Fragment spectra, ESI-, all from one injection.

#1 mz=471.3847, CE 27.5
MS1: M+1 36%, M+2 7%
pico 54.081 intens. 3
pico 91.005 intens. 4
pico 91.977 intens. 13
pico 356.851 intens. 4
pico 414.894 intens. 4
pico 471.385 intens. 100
Best ion formula, uncertain: C31H51O3-. RT = 11.6 min

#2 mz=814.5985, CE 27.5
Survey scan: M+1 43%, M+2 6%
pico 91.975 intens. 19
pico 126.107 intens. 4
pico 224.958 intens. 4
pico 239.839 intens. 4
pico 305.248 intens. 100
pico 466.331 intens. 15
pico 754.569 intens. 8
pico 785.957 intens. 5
C45H85NO9P-; most likely C44H84NO7P as [M+HCOO]-. No structure assigned. RT = 11.6 min.
Fragment ions: 305.248: C20H33O2- | 466.331: C23H49NO6P-

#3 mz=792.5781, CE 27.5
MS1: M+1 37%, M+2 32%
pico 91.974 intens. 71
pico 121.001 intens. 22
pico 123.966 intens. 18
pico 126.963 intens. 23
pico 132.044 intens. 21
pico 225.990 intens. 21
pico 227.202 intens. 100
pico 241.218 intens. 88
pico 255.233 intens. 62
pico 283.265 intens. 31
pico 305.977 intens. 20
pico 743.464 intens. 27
Likely the lipid PC 33:0 (C41H82NO8P, [M+HCOO]-). RT = 11.6 min.
Fragment ions: 225.990: C8H5NO5P- | 227.202: C14H27O2- | 241.218: C15H29O2- | 255.233: C16H31O2- | 283.265: C18H35O2-

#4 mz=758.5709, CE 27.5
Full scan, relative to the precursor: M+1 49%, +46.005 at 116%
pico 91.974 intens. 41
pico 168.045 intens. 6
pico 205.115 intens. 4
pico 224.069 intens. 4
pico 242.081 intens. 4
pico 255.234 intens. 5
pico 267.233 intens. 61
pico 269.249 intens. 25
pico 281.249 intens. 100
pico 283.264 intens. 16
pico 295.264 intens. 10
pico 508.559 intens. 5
C42H81NO8P-; most likely C42H82NO8P as [M-H]-. No structure assigned. Class: Glycerophospholipids. RT = 11.7 min.
Fragment ions: 255.234: C16H31O2- | 267.233: C17H31O2- | 269.249: C17H33O2- | 281.249: C18H33O2- | 283.264: C18H35O2- | 295.264: C19H35O2-

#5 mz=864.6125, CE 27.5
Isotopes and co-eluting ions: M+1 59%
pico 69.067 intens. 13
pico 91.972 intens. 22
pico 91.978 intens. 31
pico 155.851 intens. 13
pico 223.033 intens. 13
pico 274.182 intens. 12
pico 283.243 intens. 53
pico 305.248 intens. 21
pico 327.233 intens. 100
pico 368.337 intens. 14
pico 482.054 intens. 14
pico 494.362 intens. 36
A weak lead: PC O-40:6, C48H86NO7P, [M+HCOO]-. RT = 11.8 min.
Fragment ions: 274.182: C17H24NO2- | 283.243: C21H31- | 305.248: C20H33O2-

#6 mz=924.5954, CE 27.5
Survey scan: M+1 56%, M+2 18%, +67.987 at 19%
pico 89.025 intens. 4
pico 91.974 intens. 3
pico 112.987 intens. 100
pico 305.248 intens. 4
Best ion formula, uncertain: C50H87NO12P-. A better scan would help confirm this. RT = 11.8 min.
Fragment ions: 112.987: C4HO4-

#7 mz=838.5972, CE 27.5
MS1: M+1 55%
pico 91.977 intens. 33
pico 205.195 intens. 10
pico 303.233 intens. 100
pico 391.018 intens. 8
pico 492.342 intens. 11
C47H85NO9P-; most likely C46H84NO7P as [M+HCOO]-. No structure assigned. RT = 11.8 min.
Fragment ions: 205.195: C15H25- | 303.233: C20H31O2-

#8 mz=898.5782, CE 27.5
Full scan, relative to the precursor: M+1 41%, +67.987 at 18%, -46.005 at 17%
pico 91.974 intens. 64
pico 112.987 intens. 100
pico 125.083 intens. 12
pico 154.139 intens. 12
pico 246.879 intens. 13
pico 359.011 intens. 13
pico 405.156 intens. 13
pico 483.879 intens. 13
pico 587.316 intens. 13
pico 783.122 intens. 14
Best ion formula, uncertain: C46H86NNaO12P-. This ion alone may not settle the call. RT = 11.8 min.
Fragment ions: 587.316: C24H53NaO12P-

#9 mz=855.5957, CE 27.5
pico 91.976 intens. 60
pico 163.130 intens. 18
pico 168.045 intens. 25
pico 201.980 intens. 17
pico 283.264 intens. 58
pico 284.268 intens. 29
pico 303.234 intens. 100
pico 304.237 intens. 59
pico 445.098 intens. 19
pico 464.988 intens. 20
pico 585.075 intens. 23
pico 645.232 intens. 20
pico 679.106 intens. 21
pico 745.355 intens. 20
Best ion formula, uncertain: C47H85NO10P-. What was isolated is the M+1 isotope of that ion. RT = 11.8 min

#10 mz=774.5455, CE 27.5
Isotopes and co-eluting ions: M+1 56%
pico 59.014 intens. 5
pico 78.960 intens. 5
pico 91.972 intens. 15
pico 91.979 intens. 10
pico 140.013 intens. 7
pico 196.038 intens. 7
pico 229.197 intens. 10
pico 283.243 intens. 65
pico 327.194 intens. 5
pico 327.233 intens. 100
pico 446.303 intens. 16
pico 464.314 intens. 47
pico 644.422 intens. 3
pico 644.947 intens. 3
A weak lead: PE O-40:7, C45H78NO7P, [M-H]-. RT = 11.9 min.
Fragment ions: 59.014: C2H3O2- | 78.960: O3P- | 140.013: C2H7NO4P- | 196.038: C5H11NO5P- | 229.197: C17H25- | 283.243: C21H31- | 327.194: C14H32O6P- | 446.303: C23H45NO5P- | 464.314: C23H47NO6P-

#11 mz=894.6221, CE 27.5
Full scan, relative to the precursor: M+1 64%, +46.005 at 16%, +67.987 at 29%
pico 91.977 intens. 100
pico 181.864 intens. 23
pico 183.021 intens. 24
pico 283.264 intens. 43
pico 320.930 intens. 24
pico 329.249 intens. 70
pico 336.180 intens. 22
Best ion formula, uncertain: C50H89NO10P-. RT = 11.9 min.
Fragment ions: 183.021: C8H8O3P- | 283.264: C18H35O2- | 329.249: C22H33O2-

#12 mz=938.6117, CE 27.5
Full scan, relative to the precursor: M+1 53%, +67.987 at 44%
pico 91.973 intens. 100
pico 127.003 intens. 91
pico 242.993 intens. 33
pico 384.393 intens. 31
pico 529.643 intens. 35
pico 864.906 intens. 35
Best ion formula, uncertain: C49H90NNaO12P-. This ion alone may not settle the call. RT = 11.9 min

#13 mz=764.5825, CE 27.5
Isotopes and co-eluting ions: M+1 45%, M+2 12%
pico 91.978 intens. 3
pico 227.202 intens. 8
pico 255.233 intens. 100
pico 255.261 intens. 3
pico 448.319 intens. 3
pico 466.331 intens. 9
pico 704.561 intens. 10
C41H83NO9P-; most likely C40H82NO7P as [M+HCOO]-. No structure assigned. RT = 12.0 min.
Fragment ions: 227.202: C14H27O2- | 255.233: C16H31O2- | 466.331: C23H49NO6P- | 704.561: C39H79NO7P- (C2H4O2 lost)

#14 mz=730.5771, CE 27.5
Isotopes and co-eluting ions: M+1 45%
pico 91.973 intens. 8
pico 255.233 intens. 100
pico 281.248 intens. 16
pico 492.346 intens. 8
C41H81NO7P-; most likely C41H82NO7P as [M-H]-. No structure assigned. Class: Glycerophospholipids. RT = 12.0 min.
Fragment ions: 255.233: C16H31O2- | 281.248: C18H33O2- | 492.346: C25H51NO6P-

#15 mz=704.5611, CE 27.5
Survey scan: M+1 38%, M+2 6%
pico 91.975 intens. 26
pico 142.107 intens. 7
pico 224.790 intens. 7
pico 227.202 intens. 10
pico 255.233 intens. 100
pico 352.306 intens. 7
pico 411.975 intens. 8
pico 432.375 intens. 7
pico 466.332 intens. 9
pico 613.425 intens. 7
Best ion formula, uncertain: C39H79NO7P-. RT = 12.0 min.
Fragment ions: 227.202: C14H27O2- | 255.233: C16H31O2- | 466.332: C23H49NO6P-

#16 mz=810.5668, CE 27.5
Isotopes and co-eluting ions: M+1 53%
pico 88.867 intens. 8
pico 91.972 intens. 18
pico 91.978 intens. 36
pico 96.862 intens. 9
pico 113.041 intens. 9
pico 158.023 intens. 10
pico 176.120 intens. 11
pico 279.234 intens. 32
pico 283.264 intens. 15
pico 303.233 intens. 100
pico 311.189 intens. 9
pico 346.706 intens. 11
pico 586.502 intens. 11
A weak lead: PC O-36:5, C44H80NO7P, [M+HCOO]-. RT = 12.0 min.
Fragment ions: 113.041: C9H5- | 158.023: C2H9NO5P- | 279.234: C18H31O2- | 283.264: C18H35O2- | 303.233: C20H31O2- | 311.189: C17H27O5- | 586.502: C34H69NO4P-

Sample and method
Source: Mus musculus
Mass spectrometer: Thermo Q Exactive Orbitrap
This injection: material: blood plasma; medium: linoleic acid-enriched diet; treatment: vehicle; chromatography: Reversed phase; Thermo Acclaim C30 (150 x 2.1mm,3um); diet: LA; sample source: Plasma
Title: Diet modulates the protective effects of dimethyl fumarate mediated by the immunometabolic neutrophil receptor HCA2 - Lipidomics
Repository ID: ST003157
